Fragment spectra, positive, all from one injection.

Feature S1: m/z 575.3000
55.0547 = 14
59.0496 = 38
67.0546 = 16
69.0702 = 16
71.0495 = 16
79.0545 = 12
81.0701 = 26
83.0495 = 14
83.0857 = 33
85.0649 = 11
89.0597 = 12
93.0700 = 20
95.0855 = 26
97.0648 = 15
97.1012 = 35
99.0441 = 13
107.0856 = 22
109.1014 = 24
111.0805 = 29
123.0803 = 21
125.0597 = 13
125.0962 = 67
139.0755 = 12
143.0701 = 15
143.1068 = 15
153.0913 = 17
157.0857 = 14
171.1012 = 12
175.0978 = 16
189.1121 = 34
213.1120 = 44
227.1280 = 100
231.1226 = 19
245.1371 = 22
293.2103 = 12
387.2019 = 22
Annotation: Small ions: 109.1014 C8H13+, 107.0856 C8H11+, 97.1012 C7H13+, 95.0855 C7H11+, 93.0700 C7H9+, 83.0857 C6H11+, 81.0701 C6H9+, 59.0496 C3H7O+. Ranked ion formulas (unconfirmed): C35H43O7+, score 0.22. RT 3.4 min.

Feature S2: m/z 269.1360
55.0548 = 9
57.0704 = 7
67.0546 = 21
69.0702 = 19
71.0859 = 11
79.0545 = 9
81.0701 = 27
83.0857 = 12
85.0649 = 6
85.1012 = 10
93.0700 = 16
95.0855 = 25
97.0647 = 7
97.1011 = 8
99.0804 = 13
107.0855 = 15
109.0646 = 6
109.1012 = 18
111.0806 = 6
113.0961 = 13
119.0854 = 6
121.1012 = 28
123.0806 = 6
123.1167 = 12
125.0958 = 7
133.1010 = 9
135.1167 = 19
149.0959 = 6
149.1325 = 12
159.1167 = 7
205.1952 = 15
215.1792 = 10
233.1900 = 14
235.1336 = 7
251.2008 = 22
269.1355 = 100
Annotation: Tentative composition C12H22NaO5+. This spectrum alone may not be enough to confirm it. RT 3.4 min.

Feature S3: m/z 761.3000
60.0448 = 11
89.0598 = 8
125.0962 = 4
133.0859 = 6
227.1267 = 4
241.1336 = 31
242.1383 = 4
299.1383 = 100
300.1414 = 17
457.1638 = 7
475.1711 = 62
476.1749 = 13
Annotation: Fragments: 475.1711 C23H27N2O9+, 299.1383 C17H19N2O3+. Ion C39H45N4O12+, likely [M+H]+ of C39H44N4O12; structure open. Class: Tetrapyrroles and derivatives. RT 3.4 min.
Structure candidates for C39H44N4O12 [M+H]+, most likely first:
- 25% Bilirubin glucuronide, C=CC1=C(C)C(=Cc2[nH]c(Cc3[nH]c(C=C4NC(=O)C(C)=C4C=C)c(C)c3CCC(=O)O)c(CCC(=O)OC3OC(C(=O)O)C(O)C(O)C3O)c2C)NC1=O
- 21% mono(glucosyluronic acid)bilirubin, C=CC1=C(C)C(=Cc2[nH]c(Cc3[nH]c(C=C4NC(=O)C(C)=C4C=C)c(C)c3CCC(=O)OC3OC(C(=O)O)C(O)C(O)C3O)c(CCC(=O)O)c2C)NC1=O
- 6% C=CC1=C(C)C(=Cc2[nH]c(Cc3[nH]c(C=C4NC(=O)C(C)=C4C=C)c(C)c3CCC(=O)O)c(CCC(=O)OC3C(O)OC(C(=O)O)C(O)C3O)c2C)NC1=O
- 48% something else

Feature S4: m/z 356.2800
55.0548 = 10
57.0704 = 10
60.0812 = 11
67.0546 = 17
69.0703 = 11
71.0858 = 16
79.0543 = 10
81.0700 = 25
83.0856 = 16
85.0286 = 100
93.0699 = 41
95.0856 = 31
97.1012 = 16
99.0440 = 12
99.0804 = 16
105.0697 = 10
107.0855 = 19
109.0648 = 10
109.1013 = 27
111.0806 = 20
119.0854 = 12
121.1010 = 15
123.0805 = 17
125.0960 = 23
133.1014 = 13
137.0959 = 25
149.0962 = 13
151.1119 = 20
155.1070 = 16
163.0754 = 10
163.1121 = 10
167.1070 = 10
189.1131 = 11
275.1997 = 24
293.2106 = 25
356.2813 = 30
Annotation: Assigned ions: 93.0699 C7H9+, 85.0286 C4H5O2+. Ion C20H38NO4+, likely [M+H]+ of C20H37NO4; structure open. RT 3.5 min.

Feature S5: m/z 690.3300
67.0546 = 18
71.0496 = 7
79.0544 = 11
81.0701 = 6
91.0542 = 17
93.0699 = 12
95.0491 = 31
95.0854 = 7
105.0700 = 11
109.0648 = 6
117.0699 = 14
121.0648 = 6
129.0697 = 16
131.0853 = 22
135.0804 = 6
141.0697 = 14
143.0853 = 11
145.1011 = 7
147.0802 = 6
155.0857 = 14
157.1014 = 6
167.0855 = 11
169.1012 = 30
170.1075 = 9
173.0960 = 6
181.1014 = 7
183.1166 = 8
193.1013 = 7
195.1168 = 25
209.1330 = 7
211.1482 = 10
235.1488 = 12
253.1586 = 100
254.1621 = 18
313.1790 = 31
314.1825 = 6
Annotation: Assigned ions: 313.1790 C20H25O3+, 253.1586 C18H21O+, 95.0491 C6H7O+. Ion C32H52NO15+, likely [M+NH4]+ of C32H48O15; structure open. RT 3.5 min.

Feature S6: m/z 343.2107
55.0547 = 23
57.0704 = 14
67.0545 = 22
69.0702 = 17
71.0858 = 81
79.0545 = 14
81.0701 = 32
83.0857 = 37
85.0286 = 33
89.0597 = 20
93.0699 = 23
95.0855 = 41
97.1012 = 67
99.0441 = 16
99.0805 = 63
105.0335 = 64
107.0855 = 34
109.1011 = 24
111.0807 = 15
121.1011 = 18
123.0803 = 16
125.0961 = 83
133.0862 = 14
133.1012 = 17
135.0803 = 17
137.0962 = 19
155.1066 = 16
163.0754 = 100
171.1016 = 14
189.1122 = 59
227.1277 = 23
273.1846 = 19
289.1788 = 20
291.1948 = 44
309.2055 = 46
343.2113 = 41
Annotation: Mass differences fit 3 H2O to 289.1788. Tentative composition C18H31O6+. This scan alone may not settle the call. RT 3.5 min.

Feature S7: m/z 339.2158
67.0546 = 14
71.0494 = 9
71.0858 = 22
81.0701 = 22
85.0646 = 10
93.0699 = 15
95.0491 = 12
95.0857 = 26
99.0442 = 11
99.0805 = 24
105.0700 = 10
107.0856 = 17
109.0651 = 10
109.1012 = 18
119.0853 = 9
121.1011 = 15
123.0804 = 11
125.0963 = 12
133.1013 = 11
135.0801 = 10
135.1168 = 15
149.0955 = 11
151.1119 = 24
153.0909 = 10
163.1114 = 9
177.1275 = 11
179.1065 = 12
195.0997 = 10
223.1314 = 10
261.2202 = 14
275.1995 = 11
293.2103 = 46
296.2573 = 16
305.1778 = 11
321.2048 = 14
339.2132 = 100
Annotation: Mass differences fit H2O to 321.2048, CH2O2 to 293.2103, CH2O2 + H2O to 275.1995. Ranked ion formulas (unconfirmed): C19H31O5+, score 0.90. Under C19H31O5+: assigned ions: 293.2103 C18H29O3+, 95.0857 C7H11+. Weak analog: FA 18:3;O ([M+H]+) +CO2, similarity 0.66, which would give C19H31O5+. RT 3.5 min.

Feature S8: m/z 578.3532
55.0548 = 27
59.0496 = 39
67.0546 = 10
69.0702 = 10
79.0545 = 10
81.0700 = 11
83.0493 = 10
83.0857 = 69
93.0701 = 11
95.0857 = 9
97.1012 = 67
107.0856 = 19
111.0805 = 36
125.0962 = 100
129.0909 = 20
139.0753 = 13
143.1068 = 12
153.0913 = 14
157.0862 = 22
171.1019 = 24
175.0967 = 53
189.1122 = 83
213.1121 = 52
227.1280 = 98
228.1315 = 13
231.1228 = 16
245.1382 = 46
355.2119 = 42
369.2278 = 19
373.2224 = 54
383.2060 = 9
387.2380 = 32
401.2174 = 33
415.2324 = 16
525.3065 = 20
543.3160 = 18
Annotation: Mass differences fit H2O + NH3 to 543.3160. Assigned ions: 227.1280 C12H19O4+, 125.0962 C8H13O+. Tentative composition C28H52NO11+. RT 3.5 min.

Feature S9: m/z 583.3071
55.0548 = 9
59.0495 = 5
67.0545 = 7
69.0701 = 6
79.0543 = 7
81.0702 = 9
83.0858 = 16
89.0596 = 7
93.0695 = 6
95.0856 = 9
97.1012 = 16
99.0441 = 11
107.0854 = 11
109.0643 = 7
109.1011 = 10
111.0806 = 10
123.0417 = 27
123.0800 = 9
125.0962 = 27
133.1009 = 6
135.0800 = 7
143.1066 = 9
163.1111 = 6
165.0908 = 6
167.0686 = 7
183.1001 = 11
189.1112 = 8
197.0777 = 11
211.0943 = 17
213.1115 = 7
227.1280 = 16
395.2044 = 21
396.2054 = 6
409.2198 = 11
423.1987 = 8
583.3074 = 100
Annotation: Tentative composition C28H48NaO11+. RT 3.5 min.

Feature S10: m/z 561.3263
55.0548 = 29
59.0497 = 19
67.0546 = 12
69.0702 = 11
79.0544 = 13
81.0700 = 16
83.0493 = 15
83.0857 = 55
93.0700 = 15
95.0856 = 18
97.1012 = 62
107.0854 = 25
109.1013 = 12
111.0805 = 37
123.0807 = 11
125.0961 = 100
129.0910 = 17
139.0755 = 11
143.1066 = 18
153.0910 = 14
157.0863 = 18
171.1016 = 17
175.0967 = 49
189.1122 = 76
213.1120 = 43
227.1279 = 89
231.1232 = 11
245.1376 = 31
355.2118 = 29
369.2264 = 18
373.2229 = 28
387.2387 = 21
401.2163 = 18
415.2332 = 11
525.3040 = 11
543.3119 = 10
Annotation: Mass differences fit 2 H2O to 525.3040. Assigned ions: 227.1279 C12H19O4+, 189.1122 C9H17O4+, 175.0967 C8H15O4+, 125.0961 C8H13O+, 97.1012 C7H13+, 83.0857 C6H11+. Tentative composition C28H49O11+. RT 3.5 min.

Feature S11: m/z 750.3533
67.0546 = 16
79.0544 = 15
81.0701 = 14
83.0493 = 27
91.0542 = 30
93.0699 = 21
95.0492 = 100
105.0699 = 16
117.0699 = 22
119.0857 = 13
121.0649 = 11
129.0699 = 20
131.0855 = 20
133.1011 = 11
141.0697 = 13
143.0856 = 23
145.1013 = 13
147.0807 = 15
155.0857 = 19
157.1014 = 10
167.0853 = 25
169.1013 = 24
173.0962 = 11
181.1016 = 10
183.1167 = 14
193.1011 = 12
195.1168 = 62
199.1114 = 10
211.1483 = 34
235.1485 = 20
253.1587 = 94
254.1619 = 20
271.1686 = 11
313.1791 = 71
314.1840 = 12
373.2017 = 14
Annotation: Fragments: 313.1791 C20H25O3+, 253.1587 C18H21O+, 195.1168 C15H15+, 95.0492 C6H7O+. Ion C34H56NO17+, likely [M+NH4]+ of C34H52O17; structure open. RT 3.5 min.

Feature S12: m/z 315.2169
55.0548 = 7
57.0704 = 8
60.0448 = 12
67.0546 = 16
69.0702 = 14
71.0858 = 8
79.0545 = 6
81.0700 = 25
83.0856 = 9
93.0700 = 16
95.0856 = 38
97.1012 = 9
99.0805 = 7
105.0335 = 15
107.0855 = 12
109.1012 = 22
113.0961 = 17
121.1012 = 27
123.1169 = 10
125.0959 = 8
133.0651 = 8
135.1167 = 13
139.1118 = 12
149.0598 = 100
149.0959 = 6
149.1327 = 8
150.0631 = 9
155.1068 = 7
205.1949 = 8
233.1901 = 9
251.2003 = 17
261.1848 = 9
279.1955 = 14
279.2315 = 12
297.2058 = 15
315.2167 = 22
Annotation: Mass differences fit H2O to 297.2058, 2 H2O to 279.1955, CH2O2 + H2O to 251.2003. Peaks explained: 149.0598 C9H9O2+, 121.1012 C9H13+, 95.0856 C7H11+, 81.0700 C6H9+. Ion C17H31O5+, likely [M+H]+ of C17H30O5; structure open. RT 3.5 min.

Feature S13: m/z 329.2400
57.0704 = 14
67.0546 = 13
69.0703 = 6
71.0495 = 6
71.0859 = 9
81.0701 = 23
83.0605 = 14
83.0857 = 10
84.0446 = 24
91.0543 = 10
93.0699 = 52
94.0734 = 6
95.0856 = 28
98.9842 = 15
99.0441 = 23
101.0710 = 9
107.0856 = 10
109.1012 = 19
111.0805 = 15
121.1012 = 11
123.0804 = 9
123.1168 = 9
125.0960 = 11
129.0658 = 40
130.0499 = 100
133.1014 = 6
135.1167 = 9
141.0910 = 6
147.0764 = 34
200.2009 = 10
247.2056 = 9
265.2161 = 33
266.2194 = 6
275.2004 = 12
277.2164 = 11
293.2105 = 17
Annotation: Small ions: 129.0658 C5H9N2O2+, 109.1012 C8H13+, 95.0856 C7H11+, 93.0699 C7H9+, 84.0446 C4H6NO+, 83.0605 C4H7N2+, 81.0701 C6H9+, 57.0704 C4H9+. RT 3.5 min.

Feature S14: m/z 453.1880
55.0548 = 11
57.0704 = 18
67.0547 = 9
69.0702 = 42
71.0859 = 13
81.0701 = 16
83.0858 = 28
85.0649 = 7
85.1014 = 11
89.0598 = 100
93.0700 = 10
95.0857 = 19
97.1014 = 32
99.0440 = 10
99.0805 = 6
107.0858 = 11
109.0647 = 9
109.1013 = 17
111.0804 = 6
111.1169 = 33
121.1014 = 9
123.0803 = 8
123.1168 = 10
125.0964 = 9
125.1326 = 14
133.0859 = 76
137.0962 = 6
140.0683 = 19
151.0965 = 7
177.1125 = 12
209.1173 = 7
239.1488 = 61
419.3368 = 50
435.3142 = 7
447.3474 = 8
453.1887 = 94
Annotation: Small ions: 111.1169 C8H15+, 109.1013 C8H13+, 97.1014 C7H13+, 95.0857 C7H11+, 89.0598 C4H9O2+, 83.0858 C6H11+, 69.0702 C5H9+, 57.0704 C4H9+. Ranked ion formulas (unconfirmed): C26H29O7+, score 0.09. RT 3.5 min.

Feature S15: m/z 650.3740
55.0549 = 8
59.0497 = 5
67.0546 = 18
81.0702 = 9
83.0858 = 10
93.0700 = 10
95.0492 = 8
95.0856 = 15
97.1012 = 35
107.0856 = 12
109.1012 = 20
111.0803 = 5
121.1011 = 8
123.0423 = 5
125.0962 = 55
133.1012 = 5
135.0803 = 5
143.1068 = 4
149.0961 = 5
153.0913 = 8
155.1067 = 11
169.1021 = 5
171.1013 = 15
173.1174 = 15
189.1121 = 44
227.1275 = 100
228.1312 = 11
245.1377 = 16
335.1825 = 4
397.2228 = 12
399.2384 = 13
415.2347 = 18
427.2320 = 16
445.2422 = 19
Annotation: Peaks explained: 227.1275 C12H19O4+, 189.1121 C9H17O4+, 125.0962 C8H13O+. Tentative composition C31H56NO13+. RT 3.5 min.

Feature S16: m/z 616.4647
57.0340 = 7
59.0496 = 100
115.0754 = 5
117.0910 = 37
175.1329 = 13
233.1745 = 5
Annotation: Fragments: 175.1329 C9H19O3+, 117.0910 C6H13O2+, 59.0496 C3H7O+, 57.0340 C3H5O+. Likely PPG (10), CC(O)COC(C)COC(C)COC(C)COC(C)COC(C)COC(C)COC(C)COC(C)COC(C)CO (C30H62O11, [M+NH4]+). Class: Organooxygen compounds. RT 3.5 min.
Structure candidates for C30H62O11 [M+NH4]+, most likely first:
- 80% PPG (10), CC(O)COC(C)COC(C)COC(C)COC(C)COC(C)COC(C)COC(C)COC(C)COC(C)CO
- 6% CC(O)COC(C)COC(C)COC(C)COC(C)COCC(C)OCC(C)OCC(C)OCC(C)OCC(C)O
- 14% something else

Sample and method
Sample origin: Homo sapiens
Mass spectrometer: Q Exactive
Extract: ethanol-water (9:1)
Time: day 8
Material: feces
Method: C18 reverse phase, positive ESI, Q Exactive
